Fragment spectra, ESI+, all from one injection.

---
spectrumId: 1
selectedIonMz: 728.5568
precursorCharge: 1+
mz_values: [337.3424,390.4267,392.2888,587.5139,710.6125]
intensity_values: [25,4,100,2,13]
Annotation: Tentative composition C41H79NO7P+. This scan alone may not settle the call. RT 1313 s.

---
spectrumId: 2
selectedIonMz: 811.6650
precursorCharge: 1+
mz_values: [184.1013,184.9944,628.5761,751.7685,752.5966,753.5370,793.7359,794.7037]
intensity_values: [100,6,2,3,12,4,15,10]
label: [null,null,null,null,"C44H83NO6P+ loss of C3H9N",null,null,null]
Annotation: Probably SM 42:3;O2, C47H91N2O6P, as [M+H]+. This scan alone may not settle the call. Estimated probability 0.74. RT 1315 s.

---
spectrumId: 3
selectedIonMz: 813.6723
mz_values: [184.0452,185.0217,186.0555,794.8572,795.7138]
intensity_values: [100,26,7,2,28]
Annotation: Tentative composition C47H92N2O6P+. What was isolated is the M+2 isotope of that ion. RT 1324 s.

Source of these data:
Organism or sample type: Homo sapiens
Method: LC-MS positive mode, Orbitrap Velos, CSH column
Material: plasma
Extract: modified Folch chloroform/methanol
Data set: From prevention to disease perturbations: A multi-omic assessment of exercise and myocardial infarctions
